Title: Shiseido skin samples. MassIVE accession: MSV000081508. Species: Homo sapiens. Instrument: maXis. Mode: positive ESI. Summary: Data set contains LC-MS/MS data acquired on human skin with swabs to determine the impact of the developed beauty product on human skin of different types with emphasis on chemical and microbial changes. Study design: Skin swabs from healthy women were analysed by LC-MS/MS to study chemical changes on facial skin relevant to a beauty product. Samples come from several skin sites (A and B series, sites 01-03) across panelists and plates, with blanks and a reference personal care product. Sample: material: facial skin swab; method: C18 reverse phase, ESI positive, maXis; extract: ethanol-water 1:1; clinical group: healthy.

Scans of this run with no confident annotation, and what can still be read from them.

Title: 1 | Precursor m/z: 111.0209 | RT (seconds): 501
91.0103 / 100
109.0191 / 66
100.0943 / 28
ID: Tentative composition C2H8O3P+.

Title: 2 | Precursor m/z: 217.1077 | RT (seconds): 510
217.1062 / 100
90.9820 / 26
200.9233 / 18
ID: Reads as inorganic or metal-containing ion. A better scan would help confirm this.

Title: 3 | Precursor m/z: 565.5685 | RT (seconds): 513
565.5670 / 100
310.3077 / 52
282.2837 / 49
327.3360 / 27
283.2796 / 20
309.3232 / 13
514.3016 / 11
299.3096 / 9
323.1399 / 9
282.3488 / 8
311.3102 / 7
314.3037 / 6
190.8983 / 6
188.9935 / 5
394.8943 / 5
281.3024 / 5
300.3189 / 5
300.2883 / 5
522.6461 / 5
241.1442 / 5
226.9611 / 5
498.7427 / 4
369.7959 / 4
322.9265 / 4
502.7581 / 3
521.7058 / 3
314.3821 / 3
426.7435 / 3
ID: Tentative composition C36H73N2O2+.

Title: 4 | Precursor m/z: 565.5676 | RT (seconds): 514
565.5682 / 100 C36H73N2O2+ (precursor)
310.3140 / 60 C20H40NO+
282.2813 / 53 C18H36NO+
327.3387 / 22 C20H43N2O+
281.2946 / 16 C18H37N2+
311.3176 / 13
328.3411 / 12
309.3322 / 10
299.3210 / 9
299.3060 / 8 C18H39N2O+
284.3043 / 7
199.1822 / 7 C11H23N2O+
486.4812 / 6
485.3763 / 5
312.3076 / 4
548.5814 / 4
446.7191 / 4
340.8723 / 4
434.1907 / 4
283.2956 / 4
502.4100 / 4
507.4078 / 3
515.2140 / 3
563.9683 / 2
562.7131 / 2
ID: Likely N-[2-(hexadecanoylamino)ethyl]octadecanamide, CCCCCCCCCCCCCCCCCC(=O)NCCNC(=O)CCCCCCCCCCCCCCC or a close isomer (C36H72N2O2, [M+H]+).
Structure candidates for C36H72N2O2 [M+H]+, most likely first: 0.71 N-[2-(hexadecanoylamino)ethyl]octadecanamide, CCCCCCCCCCCCCCCCCC(=O)NCCNC(=O)CCCCCCCCCCCCCCC; 0.29 other

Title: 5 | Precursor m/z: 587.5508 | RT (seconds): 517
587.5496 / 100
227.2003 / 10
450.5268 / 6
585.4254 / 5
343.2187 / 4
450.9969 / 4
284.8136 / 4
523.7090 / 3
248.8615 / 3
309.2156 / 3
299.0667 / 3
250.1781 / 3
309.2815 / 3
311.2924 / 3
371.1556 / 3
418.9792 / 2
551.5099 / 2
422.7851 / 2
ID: Composition C36H72N2NaO2+; not identified further. This ion alone may not settle the call.

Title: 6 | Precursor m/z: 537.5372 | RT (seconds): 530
282.2796 / 100 C18H36NO+
537.5353 / 80 C34H69N2O2+ (precursor)
281.2957 / 29 C18H37N2+
283.2778 / 28 C17H35N2O+
299.3033 / 23 C18H39N2O+
117.0934 / 5
271.2968 / 5 C18H39O+
204.8858 / 5
352.8209 / 4
279.7405 / 4
519.3845 / 4
254.2544 / 4
464.3340 / 3
515.9686 / 2
300.7240 / 2
ID: Tentatively N-[2-(hexadecanoylamino)ethyl]hexadecanamide, CCCCCCCCCCCCCCCC(=O)NCCNC(=O)CCCCCCCCCCCCCCC or a related isomer (C34H68N2O2, [M+H]+).
Structure candidates for C34H68N2O2 [M+H]+, most likely first: 0.66 N-[2-(hexadecanoylamino)ethyl]hexadecanamide, CCCCCCCCCCCCCCCC(=O)NCCNC(=O)CCCCCCCCCCCCCCC; 0.34 other

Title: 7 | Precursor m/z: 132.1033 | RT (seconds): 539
132.1019 / 100 C6H14NO2+ (precursor)
86.0970 / 40 C5H12N+ loss of CH2O2
86.1149 / 18
89.0805 / 15
ID: C6H14NO2+; most likely C6H13NO2 as [M+H]+. No structure assigned.
Structure candidates for C6H13NO2 [M+H]+, most likely first: 0.21 Leucine, CC(C)CC(N)C(=O)O; 0.79 other

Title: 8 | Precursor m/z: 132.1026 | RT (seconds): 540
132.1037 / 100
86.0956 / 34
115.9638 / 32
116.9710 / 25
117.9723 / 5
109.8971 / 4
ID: C6H14NO2+; most likely C6H13NO2 as [M+H]+. No structure assigned.

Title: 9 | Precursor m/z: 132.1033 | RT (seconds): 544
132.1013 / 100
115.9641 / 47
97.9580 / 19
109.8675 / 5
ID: Composition C6H14NO2+; not identified further. A better scan would help confirm this.

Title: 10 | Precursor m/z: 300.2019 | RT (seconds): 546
283.1776 / 100 C12H27O7+ loss of NH3
284.1778 / 29
98.9632 / 25
298.0832 / 3
ID: Likely Hexaethylene glycol, OCCOCCOCCOCCOCCOCCO (C12H26O7, [M+NH4]+). A better scan would help confirm this.
Structure candidates for C12H26O7 [M+NH4]+, most likely first: 0.79 Hexaethylene glycol, OCCOCCOCCOCCOCCOCCO; 0.21 other

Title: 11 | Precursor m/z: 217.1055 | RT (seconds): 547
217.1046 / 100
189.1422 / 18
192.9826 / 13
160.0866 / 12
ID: Reads as inorganic or metal-containing ion. A better scan would help confirm this.

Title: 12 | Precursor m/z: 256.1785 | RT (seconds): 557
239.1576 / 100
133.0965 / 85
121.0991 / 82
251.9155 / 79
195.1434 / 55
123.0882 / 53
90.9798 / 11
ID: Tentative composition C10H26NO6+. A better scan would help confirm this. Much of the strong signal is not assigned to this ion.

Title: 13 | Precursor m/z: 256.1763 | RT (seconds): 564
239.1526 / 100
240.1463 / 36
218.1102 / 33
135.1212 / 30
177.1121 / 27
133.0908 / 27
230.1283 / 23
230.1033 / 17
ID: Composition C10H26NO6+; not identified further. A better scan would help confirm this.

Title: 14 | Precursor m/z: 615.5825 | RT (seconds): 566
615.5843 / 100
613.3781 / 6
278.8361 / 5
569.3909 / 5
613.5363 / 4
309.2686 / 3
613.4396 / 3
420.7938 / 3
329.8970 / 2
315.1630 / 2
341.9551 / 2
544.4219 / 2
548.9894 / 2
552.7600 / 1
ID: Tentative composition C38H76N2NaO2+. This ion alone may not settle the call.

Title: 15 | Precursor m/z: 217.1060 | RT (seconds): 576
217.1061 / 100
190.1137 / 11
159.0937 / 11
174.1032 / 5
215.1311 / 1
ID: Reads as inorganic or metal-containing ion. A better scan would help confirm this.

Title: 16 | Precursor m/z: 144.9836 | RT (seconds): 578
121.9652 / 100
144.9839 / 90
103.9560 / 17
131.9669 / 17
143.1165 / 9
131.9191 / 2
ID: Tentative composition C5H2N2NaS+. A better scan would help confirm this. Much of the strong signal is not assigned to this ion.

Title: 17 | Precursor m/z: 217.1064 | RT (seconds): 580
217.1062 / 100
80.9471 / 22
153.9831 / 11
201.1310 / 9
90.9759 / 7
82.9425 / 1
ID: Reads as inorganic or metal-containing ion. A better scan would help confirm this.

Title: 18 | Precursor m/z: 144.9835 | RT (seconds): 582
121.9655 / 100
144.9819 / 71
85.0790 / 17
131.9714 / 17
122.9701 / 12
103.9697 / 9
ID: Tentative composition C5H2N2NaS+. A better scan would help confirm this. Much of the strong signal is not assigned to this ion.

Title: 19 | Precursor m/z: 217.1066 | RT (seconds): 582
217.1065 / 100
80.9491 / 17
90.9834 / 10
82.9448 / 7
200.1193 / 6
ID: Reads as inorganic or metal-containing ion. A better scan would help confirm this.
